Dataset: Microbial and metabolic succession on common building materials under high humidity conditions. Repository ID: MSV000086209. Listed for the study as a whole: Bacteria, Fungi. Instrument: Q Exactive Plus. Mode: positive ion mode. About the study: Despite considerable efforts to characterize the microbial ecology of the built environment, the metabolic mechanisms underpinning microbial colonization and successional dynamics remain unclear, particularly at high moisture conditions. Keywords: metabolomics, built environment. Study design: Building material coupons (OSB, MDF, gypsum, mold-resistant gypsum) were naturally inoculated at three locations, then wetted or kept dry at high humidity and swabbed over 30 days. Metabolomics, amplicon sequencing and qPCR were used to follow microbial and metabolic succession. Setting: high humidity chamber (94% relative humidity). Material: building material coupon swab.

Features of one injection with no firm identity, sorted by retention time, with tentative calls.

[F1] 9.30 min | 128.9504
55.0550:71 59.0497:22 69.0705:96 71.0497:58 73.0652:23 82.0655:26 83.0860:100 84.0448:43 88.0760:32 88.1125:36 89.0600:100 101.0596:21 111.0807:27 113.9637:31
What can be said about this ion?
Unknown.

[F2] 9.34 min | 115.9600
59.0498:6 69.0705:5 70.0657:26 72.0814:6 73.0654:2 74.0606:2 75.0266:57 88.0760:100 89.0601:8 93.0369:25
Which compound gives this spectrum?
Unassigned.

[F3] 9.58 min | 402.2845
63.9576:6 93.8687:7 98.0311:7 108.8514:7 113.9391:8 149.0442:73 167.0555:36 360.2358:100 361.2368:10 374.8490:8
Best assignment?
Likely siloxane background ion. (p = 0.95)

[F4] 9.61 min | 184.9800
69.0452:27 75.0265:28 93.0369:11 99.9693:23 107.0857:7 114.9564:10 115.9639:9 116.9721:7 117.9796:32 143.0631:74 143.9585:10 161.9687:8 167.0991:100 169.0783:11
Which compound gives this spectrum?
No confident match or formula.

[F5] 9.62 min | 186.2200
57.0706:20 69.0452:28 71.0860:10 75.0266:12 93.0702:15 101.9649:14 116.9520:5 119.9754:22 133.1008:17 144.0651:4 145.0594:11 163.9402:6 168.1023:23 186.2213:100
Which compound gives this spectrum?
Tentative composition C12H28N+.

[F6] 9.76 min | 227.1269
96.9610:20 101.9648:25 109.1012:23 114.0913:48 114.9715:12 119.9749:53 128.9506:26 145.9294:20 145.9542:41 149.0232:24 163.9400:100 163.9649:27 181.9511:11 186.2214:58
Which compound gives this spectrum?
Tentative composition C12H19O4+. This scan alone may not settle the call. Much of the strong signal is not assigned to this ion.

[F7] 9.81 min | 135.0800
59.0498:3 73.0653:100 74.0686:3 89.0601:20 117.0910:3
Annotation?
Composition C9H11O+; not identified further.

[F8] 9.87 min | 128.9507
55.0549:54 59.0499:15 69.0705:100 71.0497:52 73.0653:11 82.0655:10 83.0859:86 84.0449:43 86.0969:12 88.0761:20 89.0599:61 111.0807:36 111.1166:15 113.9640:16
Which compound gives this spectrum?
Unassigned.

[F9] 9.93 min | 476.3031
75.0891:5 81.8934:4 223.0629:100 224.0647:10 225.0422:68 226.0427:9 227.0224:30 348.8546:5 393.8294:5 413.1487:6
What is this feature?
Likely siloxane background ion. (p = 0.95)

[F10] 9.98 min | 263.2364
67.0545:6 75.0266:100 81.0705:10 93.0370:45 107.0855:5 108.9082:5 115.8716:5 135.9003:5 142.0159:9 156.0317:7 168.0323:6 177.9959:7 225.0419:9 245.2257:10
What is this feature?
Composition C18H31O+; not identified further. This scan alone may not settle the call. Much of the strong signal is not assigned to this ion.

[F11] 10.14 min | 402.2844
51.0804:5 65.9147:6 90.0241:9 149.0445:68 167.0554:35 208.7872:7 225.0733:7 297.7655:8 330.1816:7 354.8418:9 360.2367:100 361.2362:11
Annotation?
Likely siloxane background ion. (p = 0.95)

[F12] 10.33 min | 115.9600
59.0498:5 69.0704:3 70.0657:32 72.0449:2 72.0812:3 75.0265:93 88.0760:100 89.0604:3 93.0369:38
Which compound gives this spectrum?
Unassigned.

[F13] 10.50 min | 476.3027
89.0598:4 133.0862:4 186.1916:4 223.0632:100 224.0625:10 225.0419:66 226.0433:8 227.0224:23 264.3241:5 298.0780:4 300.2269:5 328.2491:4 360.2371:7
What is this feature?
Likely siloxane background ion. (p = 0.95)

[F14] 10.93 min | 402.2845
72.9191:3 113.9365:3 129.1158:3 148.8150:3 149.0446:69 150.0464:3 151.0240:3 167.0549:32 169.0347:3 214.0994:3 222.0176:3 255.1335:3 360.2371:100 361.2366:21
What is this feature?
Likely siloxane background ion. (p = 0.95)

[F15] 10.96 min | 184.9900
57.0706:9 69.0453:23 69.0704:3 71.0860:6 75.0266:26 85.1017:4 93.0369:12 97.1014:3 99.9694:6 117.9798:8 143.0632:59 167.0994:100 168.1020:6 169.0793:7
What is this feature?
No confident match or formula.

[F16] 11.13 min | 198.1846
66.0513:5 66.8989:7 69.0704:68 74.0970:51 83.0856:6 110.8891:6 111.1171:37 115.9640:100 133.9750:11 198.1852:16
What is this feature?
C12H24NO+; most likely C12H23NO as [M+H]+. No structure assigned. (p = 0.85).
Candidates for C12H23NO [M+H]+, with the chance of each: 0.44 Azacyclotridecan-2-one, O=C1CCCCCCCCCCCN1 | 0.05 2-cyclohexyl-N,N-diethylacetamide, CCN(CC)C(=O)CC1CCCCC1 | 0.51 not listed
Annotated peaks: 69.0704: C5H9+ | 74.0970: C4H12N+ | 83.0856: C6H11+ | 111.1171: C8H15+ loss of C4H9NO | 198.1852: C12H24NO+ precursor

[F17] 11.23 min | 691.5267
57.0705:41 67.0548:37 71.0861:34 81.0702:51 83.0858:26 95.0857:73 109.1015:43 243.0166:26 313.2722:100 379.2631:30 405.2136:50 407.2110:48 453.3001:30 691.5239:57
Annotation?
C38H76O8P+; most likely C38H75O8P as [M+H]+. No structure assigned. Class: Glycerophospholipids. (p = 0.82).
Candidates for C38H75O8P [M+H]+, with the chance of each: 0.21 CCCCCCCCCCCCCCCC(=O)OCC(COP(=O)(O)OCCC)OC(=O)CCCCCCCCCCCCCCC | 0.05 CCCCCCCCCCCCCCCCCC(=O)OC(COC(=O)CCCCCCCCCCCCCCC)COP(=O)(O)OC | 0.04 CCCCCCCCCCCCCCCCC(=O)OC(COC(=O)CCCCCCCCCCCCCCC)COP(=O)(O)OCC | 0.70 not listed
Annotated peaks: 57.0705: C4H9+ | 67.0548: C5H7+ | 71.0861: C5H11+ | 81.0702: C6H9+ | 83.0858: C6H11+ | 95.0857: C7H11+ | 109.1015: C8H13+ | 313.2722: C19H37O3+ | 379.2631: C26H35O2+ | 453.3001: C22H46O7P+ | 691.5239: C38H76O8P+ precursor

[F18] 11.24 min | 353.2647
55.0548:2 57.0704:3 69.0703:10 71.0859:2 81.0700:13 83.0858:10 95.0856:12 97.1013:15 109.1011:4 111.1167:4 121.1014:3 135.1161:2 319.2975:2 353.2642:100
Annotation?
Tentative composition C19H38NaO4+. (p = 0.59).
Annotated peaks: 55.0548: C4H7+ | 57.0704: C4H9+ | 69.0703: C5H9+ | 71.0859: C5H11+ | 81.0700: C6H9+ | 83.0858: C6H11+ | 95.0856: C7H11+ | 97.1013: C7H13+ | 109.1011: C8H13+ | 111.1167: C8H15+ | 121.1014: C9H13+ | 135.1161: C10H15+ | 353.2642: C19H38NaO4+ precursor

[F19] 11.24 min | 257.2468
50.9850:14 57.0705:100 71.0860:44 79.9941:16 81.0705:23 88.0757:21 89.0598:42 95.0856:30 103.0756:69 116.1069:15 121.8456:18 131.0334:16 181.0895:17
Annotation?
C16H33O2+; most likely C16H32O2 as [M+H]+. No structure assigned. (p = 0.89).
Candidates for C16H32O2 [M+H]+, with the chance of each: 0.28 Methyl pentadecanoate, CCCCCCCCCCCCCCC(=O)OC | 0.09 Butyl laurate, CCCCCCCCCCCC(=O)OCCCC | 0.09 Palmitic acid, CCCCCCCCCCCCCCCC(=O)O | 0.54 not listed
Annotated peaks: 57.0705: C4H9+ | 71.0860: C5H11+ | 81.0705: C6H9+ | 95.0856: C7H11+ | 103.0756: C5H11O2+

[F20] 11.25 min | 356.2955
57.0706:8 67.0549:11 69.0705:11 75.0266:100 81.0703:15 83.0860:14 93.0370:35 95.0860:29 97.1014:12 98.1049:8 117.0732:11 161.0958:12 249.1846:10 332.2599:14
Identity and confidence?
Small ions: 97.1014 C7H13+, 95.0860 C7H11+, 83.0860 C6H11+, 81.0703 C6H9+, 69.0705 C5H9+, 67.0549 C5H7+, 57.0706 C4H9+. Tentative formulas, best first: C21H42NOS+, score 0.39.

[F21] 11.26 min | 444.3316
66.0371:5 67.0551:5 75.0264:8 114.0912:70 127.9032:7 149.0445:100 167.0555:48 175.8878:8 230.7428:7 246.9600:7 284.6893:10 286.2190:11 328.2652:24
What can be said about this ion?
Likely siloxane background ion. (p = 0.95)

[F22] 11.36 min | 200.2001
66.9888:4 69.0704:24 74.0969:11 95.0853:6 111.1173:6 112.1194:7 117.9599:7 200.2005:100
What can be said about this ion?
C12H26NO+; most likely C12H25NO as [M+H]+. No structure assigned. (p = 0.90).
Annotated peaks: 69.0704: C5H9+ | 74.0969: C4H12N+ | 95.0853: C7H11+ | 111.1173: C8H15+ loss of C4H11NO | 200.2005: C12H26NO+ precursor

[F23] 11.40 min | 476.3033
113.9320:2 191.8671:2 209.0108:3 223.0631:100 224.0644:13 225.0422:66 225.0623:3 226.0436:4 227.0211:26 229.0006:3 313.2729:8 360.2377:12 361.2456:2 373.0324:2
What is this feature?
Likely siloxane background ion. (p = 0.95)

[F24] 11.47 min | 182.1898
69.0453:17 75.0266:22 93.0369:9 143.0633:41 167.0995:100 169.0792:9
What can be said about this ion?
Composition C12H24N+; not identified further. Much of the strong signal is not assigned to this ion.

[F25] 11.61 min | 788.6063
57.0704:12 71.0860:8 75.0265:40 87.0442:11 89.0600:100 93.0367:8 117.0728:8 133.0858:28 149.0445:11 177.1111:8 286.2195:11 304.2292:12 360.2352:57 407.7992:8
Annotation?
C40H86NO13+; most likely C40H82O13 as [M+NH4]+. No structure assigned. Class: Organooxygen compounds. This scan alone may not settle the call. (p = 0.90).
Candidates for C40H82O13 [M+NH4]+, with the chance of each: 0.30 CCCCCCCCCCCCCCCCOCCOCCOCCOCCOCCOCCOCCOCCOCCOCCOCCOCCO | 0.70 not listed
Annotated peaks: 57.0704: C4H9+ | 71.0860: C5H11+ | 87.0442: C4H7O2+ | 89.0600: C4H9O2+ | 133.0858: C6H13O3+ | 149.0445: C5H9O5+ | 177.1111: C8H17O4+

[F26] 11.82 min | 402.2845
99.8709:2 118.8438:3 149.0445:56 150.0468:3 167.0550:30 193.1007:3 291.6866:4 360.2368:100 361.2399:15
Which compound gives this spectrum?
Likely siloxane background ion. (p = 0.95)

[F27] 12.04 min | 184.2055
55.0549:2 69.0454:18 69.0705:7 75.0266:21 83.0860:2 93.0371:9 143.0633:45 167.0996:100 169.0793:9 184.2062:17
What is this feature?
Tentative composition C12H26N+. Much of the strong signal is not assigned to this ion.

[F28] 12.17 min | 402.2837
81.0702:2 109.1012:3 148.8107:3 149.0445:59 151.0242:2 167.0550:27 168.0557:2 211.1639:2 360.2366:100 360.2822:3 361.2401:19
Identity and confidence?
Likely siloxane background ion. (p = 0.95)

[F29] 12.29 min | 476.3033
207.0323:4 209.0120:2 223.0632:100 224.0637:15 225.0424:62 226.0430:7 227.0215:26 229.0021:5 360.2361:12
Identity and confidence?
Likely siloxane background ion. (p = 0.95)
